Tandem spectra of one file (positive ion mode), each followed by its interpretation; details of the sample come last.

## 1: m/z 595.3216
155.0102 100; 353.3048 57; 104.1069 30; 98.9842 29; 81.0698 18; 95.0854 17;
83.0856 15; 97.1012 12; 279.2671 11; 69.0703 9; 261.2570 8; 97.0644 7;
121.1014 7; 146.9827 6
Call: A weak lead: LPI 19:1, C28H53O12P, [M+H-H2O]+. Estimated probability 0.69. It comes off at 391 s.
Peak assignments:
- 69.0703: C5H9+
- 81.0698: C6H9+
- 83.0856: C6H11+
- 95.0854: C7H11+
- 97.0644: C6H9O+
- 97.1012: C7H13+
- 98.9842: H4O4P+
- 121.1014: C9H13+
- 155.0102: C3H8O5P+
- 261.2570: C19H33+
- 279.2671: C19H35O+
- 353.3048: C22H41O3+

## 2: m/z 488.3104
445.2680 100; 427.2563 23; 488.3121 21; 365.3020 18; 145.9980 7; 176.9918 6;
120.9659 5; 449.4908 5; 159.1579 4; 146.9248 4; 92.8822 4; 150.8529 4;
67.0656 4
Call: C23H48NNaO6P+; most likely C23H48NO6P as [M+Na]+. No structure assigned. Class: Glycerophospholipids. Estimated probability 0.87. It comes off at 391 s.
Peak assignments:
- 145.9980: C2H6NNaO3P+
- 176.9918: C3H7NaO5P+
- 365.3020: C21H42NaO3+
- 445.2680: C21H43NaO6P+ (C2H5N lost)
- 488.3121: precursor

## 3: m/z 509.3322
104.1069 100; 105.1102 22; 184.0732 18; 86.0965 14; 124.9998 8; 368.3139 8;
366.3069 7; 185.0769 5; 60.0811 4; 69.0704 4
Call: Best ion formula, uncertain: C26H45N4O6+. The call may need more than this one scan. Estimated probability 0.50. It comes off at 393 s.
Peak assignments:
- 60.0811: C3H10N+
- 69.0704: C5H9+
- 86.0965: C5H12N+
- 104.1069: C5H14NO+

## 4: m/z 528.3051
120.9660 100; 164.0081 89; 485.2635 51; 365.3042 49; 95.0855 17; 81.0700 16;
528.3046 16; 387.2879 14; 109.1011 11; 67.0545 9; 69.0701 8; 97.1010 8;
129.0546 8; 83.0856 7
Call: Composition C25H48NNaO7P+; not identified further. Class: Glycerophospholipids. Estimated probability 1.00. It comes off at 393 s.
Peak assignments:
- 67.0545: C5H7+
- 69.0701: C5H9+
- 81.0700: C6H9+
- 83.0856: C6H11+
- 95.0855: C7H11+
- 97.1010: C7H13+
- 109.1011: C8H13+
- 129.0546: C6H9O3+
- 164.0081: C2H8NNaO4P+
- 365.3042: C23H41O3+
- 485.2635: C23H43NaO7P+ (C2H5N lost)
- 528.3046: precursor

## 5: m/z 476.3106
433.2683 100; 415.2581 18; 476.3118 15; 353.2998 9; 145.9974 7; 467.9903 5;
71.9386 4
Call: A weak lead: LPE O-17:0, C22H48NO6P, [M+Na]+. Estimated probability 0.62. It comes off at 400 s.
Peak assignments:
- 145.9974: C2H6NNaO3P+
- 415.2581: C20H41NaO5P+ (C2H7NO lost)
- 433.2683: C20H43NaO6P+ (C2H5N lost)
- 476.3118: precursor

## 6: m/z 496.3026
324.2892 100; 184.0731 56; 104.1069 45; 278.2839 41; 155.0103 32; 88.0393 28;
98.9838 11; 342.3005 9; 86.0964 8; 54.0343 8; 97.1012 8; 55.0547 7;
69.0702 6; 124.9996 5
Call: C23H47NO8P+; most likely C23H46NO8P as [M+H]+. No structure assigned. Class: Glycerophospholipids. Estimated probability 0.89. It comes off at 395 s.
Peak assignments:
- 54.0343: C3H4N+
- 55.0547: C4H7+
- 69.0702: C5H9+
- 86.0964: C5H12N+
- 88.0393: C3H6NO2+
- 97.1012: C7H13+
- 98.9838: H4O4P+
- 104.1069: C5H14NO+
- 124.9996: C2H6O4P+
- 155.0103: C3H8O5P+
- 184.0731: C5H15NO4P+
- 278.2839: C19H36N+
- 324.2892: C20H38NO2+
- 342.3005: C20H40NO3+

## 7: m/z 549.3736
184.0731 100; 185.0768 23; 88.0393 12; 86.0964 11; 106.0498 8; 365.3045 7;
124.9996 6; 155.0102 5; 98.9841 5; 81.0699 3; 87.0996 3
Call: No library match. No confident formula. Fragments with one fitting formula: 106.0498 C3H8NO3+, 88.0393 C3H6NO2+, 86.0964 C5H12N+. It comes off at 394 s.

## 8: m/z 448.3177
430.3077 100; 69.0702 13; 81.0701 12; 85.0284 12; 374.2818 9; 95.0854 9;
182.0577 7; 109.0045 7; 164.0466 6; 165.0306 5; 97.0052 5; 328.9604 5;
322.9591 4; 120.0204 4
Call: C23H47NO5P+; most likely C23H46NO5P as [M+H]+. No structure assigned. Estimated probability 0.70. It comes off at 392 s.
Peak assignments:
- 69.0702: C5H9+
- 81.0701: C6H9+
- 85.0284: C4H5O2+
- 95.0854: C7H11+
- 97.0052: CH6O3P+
- 109.0045: C2H6O3P+
- 164.0466: C5H11NO3P+
- 165.0306: C5H10O4P+
- 182.0577: C5H13NO4P+
- 374.2818: C20H41NO3P+ (C3H6O2 lost)
- 430.3077: C23H45NO4P+ (H2O lost)

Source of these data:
Source given for the study: environmental samples
MS platform: Q Exactive
Method: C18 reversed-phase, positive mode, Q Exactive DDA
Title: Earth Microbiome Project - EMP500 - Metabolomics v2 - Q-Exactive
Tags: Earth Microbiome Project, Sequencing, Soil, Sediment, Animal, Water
